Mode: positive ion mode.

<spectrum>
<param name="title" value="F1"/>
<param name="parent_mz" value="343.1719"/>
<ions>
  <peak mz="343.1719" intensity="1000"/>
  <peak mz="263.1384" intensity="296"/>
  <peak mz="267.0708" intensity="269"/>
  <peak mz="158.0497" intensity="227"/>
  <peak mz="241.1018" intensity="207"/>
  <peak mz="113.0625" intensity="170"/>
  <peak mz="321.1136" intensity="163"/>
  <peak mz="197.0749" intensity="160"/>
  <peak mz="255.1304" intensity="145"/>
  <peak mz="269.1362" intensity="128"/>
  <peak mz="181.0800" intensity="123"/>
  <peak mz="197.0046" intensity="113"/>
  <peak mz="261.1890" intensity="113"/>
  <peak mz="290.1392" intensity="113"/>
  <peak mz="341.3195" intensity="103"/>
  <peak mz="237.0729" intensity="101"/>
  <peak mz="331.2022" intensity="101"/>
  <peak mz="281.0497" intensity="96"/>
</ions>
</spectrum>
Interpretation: Best ion formula, uncertain: C15H28NaO7+. This ion alone may not settle the call. Some main peaks are unassigned, so the spectrum may be mixed. Retention 228 s.

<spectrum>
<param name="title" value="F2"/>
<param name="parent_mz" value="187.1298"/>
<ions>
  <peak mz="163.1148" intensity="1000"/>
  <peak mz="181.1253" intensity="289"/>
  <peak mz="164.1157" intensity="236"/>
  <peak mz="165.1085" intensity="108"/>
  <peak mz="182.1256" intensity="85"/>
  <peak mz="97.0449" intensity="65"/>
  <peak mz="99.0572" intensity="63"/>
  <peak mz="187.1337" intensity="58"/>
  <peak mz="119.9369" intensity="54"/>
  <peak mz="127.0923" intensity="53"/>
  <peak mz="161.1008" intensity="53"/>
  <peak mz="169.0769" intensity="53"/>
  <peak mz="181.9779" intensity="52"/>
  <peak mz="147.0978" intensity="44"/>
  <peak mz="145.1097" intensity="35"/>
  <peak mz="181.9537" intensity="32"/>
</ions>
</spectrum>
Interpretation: Best ion formula, uncertain: C11H17F2+. May be an in-source fragment. Some main peaks are unassigned, so the spectrum may be mixed. Retention 263 s.

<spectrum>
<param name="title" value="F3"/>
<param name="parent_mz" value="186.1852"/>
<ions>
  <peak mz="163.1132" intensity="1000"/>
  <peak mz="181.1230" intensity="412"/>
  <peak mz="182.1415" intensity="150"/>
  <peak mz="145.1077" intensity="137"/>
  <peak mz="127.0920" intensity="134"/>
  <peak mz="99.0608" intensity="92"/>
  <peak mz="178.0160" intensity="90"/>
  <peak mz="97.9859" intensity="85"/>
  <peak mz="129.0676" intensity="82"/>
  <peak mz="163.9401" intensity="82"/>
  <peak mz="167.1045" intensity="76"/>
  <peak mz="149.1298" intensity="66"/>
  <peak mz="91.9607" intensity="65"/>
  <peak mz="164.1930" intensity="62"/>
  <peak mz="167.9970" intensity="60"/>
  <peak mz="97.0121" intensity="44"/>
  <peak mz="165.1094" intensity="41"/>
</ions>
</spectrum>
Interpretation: Best ion formula, uncertain: C11H24NO+. Some main peaks are unassigned, so the spectrum may be mixed. Retention 294 s.

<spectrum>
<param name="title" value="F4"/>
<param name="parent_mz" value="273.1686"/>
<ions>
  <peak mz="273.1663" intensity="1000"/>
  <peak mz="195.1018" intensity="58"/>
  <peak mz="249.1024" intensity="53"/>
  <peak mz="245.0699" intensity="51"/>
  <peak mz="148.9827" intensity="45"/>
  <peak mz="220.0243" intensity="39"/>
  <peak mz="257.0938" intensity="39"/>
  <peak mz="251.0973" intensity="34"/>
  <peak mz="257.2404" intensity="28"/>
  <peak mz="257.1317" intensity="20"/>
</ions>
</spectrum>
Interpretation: Best ion formula, uncertain: C12H26NaO5+. This ion alone may not settle the call. Retention 178 s.

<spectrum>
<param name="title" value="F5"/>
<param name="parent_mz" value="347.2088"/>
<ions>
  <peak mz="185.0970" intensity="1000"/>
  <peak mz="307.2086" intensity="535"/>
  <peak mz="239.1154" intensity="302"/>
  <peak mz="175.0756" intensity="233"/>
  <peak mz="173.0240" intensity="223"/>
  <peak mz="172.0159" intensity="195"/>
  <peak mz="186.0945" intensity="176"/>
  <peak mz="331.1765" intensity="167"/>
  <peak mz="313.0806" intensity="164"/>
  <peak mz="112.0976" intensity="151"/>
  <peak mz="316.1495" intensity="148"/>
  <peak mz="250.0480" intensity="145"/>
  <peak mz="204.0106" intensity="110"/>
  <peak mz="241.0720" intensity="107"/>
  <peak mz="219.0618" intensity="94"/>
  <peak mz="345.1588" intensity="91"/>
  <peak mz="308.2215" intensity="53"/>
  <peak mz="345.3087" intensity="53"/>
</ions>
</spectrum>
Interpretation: Best ion formula, uncertain: C21H28N2NaO+. This ion alone may not settle the call. Retention 234 s.

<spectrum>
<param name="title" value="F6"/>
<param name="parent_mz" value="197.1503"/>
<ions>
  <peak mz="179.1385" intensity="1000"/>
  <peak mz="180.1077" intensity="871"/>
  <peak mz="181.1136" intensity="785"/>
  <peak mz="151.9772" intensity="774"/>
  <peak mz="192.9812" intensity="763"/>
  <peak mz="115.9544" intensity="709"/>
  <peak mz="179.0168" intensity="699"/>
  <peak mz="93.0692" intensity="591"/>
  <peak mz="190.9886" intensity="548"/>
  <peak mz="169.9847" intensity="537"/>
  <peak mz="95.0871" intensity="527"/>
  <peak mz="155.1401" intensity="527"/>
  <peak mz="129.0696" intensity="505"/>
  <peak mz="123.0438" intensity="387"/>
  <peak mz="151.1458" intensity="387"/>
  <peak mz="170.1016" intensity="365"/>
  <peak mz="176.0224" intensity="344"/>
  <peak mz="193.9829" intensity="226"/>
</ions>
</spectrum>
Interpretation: Mass differences fit C2H2O to 155.1401, CH2O2 to 151.1458. Retention 257 s.

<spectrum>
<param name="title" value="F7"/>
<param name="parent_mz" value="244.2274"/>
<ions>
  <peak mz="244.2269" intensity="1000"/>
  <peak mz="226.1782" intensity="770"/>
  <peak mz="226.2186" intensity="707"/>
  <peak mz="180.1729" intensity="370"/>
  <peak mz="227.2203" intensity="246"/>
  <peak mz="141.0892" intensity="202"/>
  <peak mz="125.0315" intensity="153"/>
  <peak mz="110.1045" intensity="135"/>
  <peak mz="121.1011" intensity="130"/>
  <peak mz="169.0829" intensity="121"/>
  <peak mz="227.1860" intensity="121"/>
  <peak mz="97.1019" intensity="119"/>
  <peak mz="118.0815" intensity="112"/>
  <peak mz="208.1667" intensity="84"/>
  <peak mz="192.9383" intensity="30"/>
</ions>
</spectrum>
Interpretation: Fragments: 121.1011 C9H13+, 97.1019 C7H13+. Best ion formula, uncertain: C14H30NO2+. Retention 253 s.

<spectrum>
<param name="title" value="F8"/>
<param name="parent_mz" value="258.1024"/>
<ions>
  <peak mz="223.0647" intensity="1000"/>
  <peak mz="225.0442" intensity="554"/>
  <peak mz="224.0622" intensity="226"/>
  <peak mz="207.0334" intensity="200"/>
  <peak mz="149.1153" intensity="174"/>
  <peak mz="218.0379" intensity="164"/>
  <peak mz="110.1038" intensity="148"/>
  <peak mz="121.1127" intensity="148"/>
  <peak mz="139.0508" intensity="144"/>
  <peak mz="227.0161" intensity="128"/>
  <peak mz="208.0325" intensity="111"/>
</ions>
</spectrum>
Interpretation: Reads as siloxane background ion. Retention 269 s.

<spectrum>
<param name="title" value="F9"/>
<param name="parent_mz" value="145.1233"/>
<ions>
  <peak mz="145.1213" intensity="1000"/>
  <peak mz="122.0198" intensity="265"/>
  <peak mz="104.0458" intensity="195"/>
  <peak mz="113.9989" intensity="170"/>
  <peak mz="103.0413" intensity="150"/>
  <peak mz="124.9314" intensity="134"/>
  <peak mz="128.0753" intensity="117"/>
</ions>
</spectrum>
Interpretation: Best ion formula, uncertain: C8H17O2+. A better scan would help confirm this. Retention 265 s.

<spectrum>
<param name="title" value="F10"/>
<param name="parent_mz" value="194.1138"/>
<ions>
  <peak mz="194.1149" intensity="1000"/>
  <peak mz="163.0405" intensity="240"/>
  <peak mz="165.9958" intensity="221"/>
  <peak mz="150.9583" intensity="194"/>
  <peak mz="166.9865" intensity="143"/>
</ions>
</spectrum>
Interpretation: Best ion formula, uncertain: C6H16N3O4+. This ion alone may not settle the call. Retention 48 s.

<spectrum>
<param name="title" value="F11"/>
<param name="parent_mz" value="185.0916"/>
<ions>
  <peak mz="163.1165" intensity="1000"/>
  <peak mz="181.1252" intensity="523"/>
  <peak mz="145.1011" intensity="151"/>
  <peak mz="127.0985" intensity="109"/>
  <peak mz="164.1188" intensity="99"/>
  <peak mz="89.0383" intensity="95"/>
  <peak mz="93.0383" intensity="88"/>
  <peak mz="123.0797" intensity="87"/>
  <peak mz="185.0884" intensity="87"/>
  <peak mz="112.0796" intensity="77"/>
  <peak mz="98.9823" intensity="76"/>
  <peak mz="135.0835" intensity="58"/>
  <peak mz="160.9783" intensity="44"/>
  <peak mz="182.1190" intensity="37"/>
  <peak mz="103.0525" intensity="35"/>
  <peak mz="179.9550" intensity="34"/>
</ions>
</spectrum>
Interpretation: Small ions: 89.0383 C7H5+. Retention 263 s.

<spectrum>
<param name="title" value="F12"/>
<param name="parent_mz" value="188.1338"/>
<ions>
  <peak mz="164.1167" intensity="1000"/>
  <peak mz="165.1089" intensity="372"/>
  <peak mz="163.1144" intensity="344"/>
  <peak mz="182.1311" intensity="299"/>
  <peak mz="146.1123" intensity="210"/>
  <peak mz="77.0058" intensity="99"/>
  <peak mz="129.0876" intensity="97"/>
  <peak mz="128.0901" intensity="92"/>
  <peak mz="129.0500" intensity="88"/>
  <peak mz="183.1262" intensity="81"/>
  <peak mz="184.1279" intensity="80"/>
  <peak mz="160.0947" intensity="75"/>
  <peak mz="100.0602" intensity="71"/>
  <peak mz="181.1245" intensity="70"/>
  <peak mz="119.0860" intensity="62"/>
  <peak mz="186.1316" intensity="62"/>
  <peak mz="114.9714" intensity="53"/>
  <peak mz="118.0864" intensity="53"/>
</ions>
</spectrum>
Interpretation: No confident match or formula. Retention 244 s.

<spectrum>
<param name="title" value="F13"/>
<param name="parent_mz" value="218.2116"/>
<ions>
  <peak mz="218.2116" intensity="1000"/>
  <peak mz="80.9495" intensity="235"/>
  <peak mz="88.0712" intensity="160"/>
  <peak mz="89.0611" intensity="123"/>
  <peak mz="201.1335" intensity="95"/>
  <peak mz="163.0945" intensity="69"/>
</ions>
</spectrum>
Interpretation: Best ion formula, uncertain: C12H28NO2+. Retention 196 s.

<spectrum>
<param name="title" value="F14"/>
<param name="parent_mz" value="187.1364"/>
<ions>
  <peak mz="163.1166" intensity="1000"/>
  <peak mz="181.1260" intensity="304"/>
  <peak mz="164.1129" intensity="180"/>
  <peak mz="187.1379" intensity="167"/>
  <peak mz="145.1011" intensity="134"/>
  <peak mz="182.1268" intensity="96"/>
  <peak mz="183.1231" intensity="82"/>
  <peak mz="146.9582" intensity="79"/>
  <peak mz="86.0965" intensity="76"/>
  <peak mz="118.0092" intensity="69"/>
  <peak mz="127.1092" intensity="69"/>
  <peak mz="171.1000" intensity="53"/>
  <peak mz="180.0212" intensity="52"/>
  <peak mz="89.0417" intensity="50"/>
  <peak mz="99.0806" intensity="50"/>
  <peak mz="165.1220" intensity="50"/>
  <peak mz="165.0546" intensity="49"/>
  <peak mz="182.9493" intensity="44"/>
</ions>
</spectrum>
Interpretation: Small ions: 145.1011 C11H13+. Retention 170 s.

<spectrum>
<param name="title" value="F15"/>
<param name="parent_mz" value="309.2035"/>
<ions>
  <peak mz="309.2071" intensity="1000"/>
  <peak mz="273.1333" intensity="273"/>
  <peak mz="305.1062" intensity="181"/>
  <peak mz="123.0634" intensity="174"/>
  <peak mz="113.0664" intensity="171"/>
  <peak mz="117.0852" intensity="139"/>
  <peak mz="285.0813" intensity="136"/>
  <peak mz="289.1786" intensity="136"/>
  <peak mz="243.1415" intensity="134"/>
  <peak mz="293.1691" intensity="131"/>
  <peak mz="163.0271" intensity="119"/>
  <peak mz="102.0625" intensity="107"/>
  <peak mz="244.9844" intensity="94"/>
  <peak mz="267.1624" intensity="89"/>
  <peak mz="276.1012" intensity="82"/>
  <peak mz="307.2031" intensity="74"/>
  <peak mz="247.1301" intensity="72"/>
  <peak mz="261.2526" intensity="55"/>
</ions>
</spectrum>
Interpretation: Best ion formula, uncertain: C18H29O4+. A better scan would help confirm this. Some main peaks are unassigned, so the spectrum may be mixed. Retention 282 s.

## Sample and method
Acquired on: maXis
Study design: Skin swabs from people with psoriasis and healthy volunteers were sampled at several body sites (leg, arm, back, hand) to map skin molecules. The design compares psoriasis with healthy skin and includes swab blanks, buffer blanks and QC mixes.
Run type: blank
Data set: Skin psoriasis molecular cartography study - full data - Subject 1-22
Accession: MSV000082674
